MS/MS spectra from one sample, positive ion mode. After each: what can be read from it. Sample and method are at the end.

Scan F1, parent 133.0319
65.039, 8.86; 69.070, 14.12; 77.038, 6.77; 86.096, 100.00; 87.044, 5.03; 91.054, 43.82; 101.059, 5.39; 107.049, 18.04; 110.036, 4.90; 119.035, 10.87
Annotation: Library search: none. Formula: undetermined. Low-mass fragments fit 87.044 C4H7O2+, 69.070 C5H9+. Retention time: 18 s.

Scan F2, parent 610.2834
70.066, 12.04 (C4H8N+); 127.088, 46.83; 128.092, 6.15; 155.082, 42.46 (C7H11N2O2+); 167.075, 5.62; 171.075, 11.71 (C5H9N5O2+•); 189.087, 17.07 (C7H13N2O4+); 190.087, 9.26; 250.119, 10.71 (C12H16N3O3+); 268.131, 26.39 (C13H14N7+); 285.159, 5.36; 286.142, 100.00 (C13H16N7O+); 287.142, 10.38 (C19H17N3+•); 297.154, 6.74 (C12H25O8+); 325.149, 17.40 (C13H25O9+); 422.201, 16.87; 423.205, 6.81; 456.202, 21.03; 535.251, 5.42 (C24H35N6O8+ loss of C2H5NO2); 553.259, 26.20; 592.275, 6.68; 610.284, 57.62 (precursor)
Annotation: Tentatively NCC(=O)N1CCCC1C(=O)N1CC(O)CC1C(=O)NCC(=O)N1CCCC1C(=O)N1CC(O)CC1C(=O)NCC(=O)O or a related isomer (C26H39N7O10, [M+H]+). Retention time: 26 s.
Candidates for C26H39N7O10 [M+H]+, with the chance of each: NCC(=O)N1CCCC1C(=O)N1CC(O)CC1C(=O)NCC(=O)N1CCCC1C(=O)N1CC(O)CC1C(=O)NCC(=O)O, p=0.59 | something else, p=0.41

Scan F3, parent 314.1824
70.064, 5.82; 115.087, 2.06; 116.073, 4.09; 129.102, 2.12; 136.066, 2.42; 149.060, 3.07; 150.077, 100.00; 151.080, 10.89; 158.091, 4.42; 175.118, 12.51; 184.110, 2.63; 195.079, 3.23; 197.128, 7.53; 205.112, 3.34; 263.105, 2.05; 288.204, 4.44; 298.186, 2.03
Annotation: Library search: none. Candidate ion formulas, none certain: C13H24N5O4+ (score 0.11, explains 44%). Low-mass fragments fit 150.077 C6H8N5+. Retention time: 37 s.

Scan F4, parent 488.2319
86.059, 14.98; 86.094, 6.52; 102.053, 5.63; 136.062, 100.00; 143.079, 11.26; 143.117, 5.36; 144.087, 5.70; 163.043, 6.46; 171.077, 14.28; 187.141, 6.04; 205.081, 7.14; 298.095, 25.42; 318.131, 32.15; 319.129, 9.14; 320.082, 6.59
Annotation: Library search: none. Formula: undetermined. Low-mass fragments fit 171.077 C7H11N2O3+, 136.062 C5H6N5+. Often a marker: 136.062 (protonated adenine); isomers are possible. Retention time: 62 s.

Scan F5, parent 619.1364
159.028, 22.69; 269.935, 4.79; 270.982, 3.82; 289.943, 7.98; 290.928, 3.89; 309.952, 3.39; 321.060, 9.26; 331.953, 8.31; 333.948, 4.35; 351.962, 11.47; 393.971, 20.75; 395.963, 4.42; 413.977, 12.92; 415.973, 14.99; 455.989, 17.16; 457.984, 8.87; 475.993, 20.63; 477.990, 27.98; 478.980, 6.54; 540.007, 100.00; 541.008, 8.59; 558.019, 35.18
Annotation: Ion formula probably C22H28N8NaO8S2+. Some main peaks are unassigned, so the spectrum may be mixed. Retention time: 81 s.

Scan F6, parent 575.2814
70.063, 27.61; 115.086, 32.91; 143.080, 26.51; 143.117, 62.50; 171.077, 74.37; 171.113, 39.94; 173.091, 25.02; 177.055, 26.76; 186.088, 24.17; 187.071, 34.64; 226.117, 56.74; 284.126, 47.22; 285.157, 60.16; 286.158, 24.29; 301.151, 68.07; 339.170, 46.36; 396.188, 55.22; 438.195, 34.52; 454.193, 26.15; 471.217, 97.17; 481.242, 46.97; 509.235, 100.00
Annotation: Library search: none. Formula: undetermined. Low-mass fragments fit 171.113 C8H15N2O2+, 171.077 C7H11N2O3+, 115.086 C5H11N2O+. Retention time: 160 s.

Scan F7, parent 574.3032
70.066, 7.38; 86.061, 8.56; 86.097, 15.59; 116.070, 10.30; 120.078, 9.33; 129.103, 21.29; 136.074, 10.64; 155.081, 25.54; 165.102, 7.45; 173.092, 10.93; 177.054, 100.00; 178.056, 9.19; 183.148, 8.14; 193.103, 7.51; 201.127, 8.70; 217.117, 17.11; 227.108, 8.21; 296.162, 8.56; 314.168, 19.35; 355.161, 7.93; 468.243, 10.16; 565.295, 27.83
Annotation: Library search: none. Formula: undetermined. Low-mass fragments fit 173.092 C7H13N2O3+, 129.103 C6H13N2O+, 116.070 C5H10NO2+, 86.097 C5H12N+, 86.061 C4H8NO+, 70.066 C4H8N+. Often a marker: 86.097 (leucine or isoleucine immonium); isomers are possible. Retention time: 175 s.

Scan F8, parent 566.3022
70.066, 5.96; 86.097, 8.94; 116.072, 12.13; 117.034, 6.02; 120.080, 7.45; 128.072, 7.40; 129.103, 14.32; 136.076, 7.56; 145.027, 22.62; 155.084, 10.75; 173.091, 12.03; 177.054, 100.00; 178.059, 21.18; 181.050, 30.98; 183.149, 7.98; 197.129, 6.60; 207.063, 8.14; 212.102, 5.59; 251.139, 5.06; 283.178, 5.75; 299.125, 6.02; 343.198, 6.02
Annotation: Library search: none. Formula: undetermined. Low-mass fragments fit 136.076 C8H10NO+, 86.097 C5H12N+, 70.066 C4H8N+. Retention time: 180 s.

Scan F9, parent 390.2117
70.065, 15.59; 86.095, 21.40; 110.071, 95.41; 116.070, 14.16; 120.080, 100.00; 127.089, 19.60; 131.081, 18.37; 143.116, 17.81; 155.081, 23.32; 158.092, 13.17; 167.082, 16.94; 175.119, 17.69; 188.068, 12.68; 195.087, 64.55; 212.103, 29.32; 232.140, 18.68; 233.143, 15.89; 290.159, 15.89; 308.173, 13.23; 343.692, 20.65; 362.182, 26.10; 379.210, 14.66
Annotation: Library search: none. Formula: undetermined. Low-mass fragments fit 155.081 C7H11N2O2+, 131.081 C5H11N2O2+, 120.080 C8H10N+, 110.071 C5H8N3+, 70.065 C4H8N+. Often a marker: 120.080 (phenylalanine immonium), 110.071 (histidine immonium), 70.065 (proline immonium); isomers are possible. Retention time: 198 s.

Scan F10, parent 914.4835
173.094, 11.18 (C10H11N3+•); 204.085, 10.41; 217.120, 9.81 (C10H13N6+); 302.100, 19.69 (C12H12N7O3+); 397.168, 10.29 (C12H25N6O9+); 399.221, 10.65 (C13H31N6O8+); 415.184, 23.50 (C18H23N8O4+); 469.230, 14.45; 486.221, 16.30; 528.271, 15.94 (C28H38N3O7+); 571.312, 13.98; 581.297, 11.48; 585.289, 34.99; 586.292, 17.02; 599.307, 48.12; 600.296, 15.53; 670.378, 18.92; 680.356, 15.05; 698.371, 100.00; 699.378, 43.60; 700.363, 10.59; 914.481, 22.73 (precursor)
Annotation: Ion formula probably C40H68N9O15+. Retention time: 207 s.

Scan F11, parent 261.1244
84.958, 3.13; 91.055, 2.77; 118.064, 11.60 (C8H8N+ loss of C6H9NO3); 130.065, 27.47 (C9H8N+ loss of C5H9NO3); 131.068, 2.97; 132.081, 37.55 (C9H10N+ loss of C5H7NO3); 133.086, 3.33; 142.067, 14.40; 143.072, 5.11; 144.081, 22.66 (C10H10N+ loss of C4H7NO3); 146.060, 66.89 (C9H8NO+ loss of C5H9NO2); 147.062, 4.88; 158.084, 3.00; 159.092, 100.00 (C10H11N2+ loss of C4H6O3); 160.095, 13.32; 162.118, 4.32; 170.060, 18.76 (C11H8NO+ loss of C3H9NO2); 171.066, 2.70; 181.978, 4.22; 188.070, 73.63; 189.073, 10.58; 215.117, 3.36
Annotation: Tentatively 3-(1H-indol-3-yl)-2-(propanoylamino)propanoic acid, CCC(=O)NC(Cc1c[nH]c2ccccc12)C(=O)O or a related isomer (C14H16N2O3, [M+H]+). This structure is predicted, not taken from a compound database. Likely class: Carboxylic acids and derivatives. Retention time: 212 s.
Candidates for C14H16N2O3 [M+H]+, with the chance of each: 3-(1H-indol-3-yl)-2-(propanoylamino)propanoic acid, CCC(=O)NC(Cc1c[nH]c2ccccc12)C(=O)O (in silico), p=0.83 | something else, p=0.17

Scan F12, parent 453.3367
119.084, 21.78; 121.101, 10.16 (C9H13+); 133.102, 20.54 (C10H13+); 135.117, 12.57 (C10H15+); 145.103, 12.46; 159.117, 18.30 (C12H15+); 161.133, 15.23 (C12H17+); 163.150, 12.16; 171.117, 9.03 (C13H15+); 173.132, 29.35 (C13H17+); 187.150, 13.93; 189.164, 10.51 (C14H21+); 213.165, 14.76 (C16H21+); 243.176, 13.34; 245.191, 9.63 (C17H25O+); 257.192, 14.82; 271.204, 20.01; 311.237, 100.00 (C22H31O+ loss of C8H14O2); 312.242, 25.44; 313.249, 9.50; 435.325, 20.13 (C30H43O2+ loss of H2O); 453.335, 31.30 (precursor)
Annotation: Likely formula C30H44O3 ([M+H]+, ion C30H45O3+). Likely class: Prenol lipids. Retention time: 431 s.
Candidates, with the chance of each: CC(=CCCC(CO)C1CCC2(C)C3=C(CCC12C)C1(C)CCC(=O)C(C)(C)C1CC3)C(=O)O as [M+H-H2O]+, p=0.09 | CC(=CC=CC(C)C1CCC2(C)C3CCC4C(C)(C)C(=O)CCC45CC35CCC12C)C(=O)O as [M+H]+, p=0.07 | Ganodermalactone X, CC1=CCC(C(C)C2CCC3(C)C4=C(CCC23C)C2(C)CCC(=O)C(C)(C)C2CC4)OC1=O as [M+H]+, p=0.07 | something else, p=0.77

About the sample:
Organism: Acinonyx jubatus
Instrument: maXis
Study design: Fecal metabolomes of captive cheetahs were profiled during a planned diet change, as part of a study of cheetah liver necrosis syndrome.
Method: C18 UHPLC, maXis Q-TOF, positive mode
Material: feces
Extract: 50% methanol
Treatment: beef-only diet
Data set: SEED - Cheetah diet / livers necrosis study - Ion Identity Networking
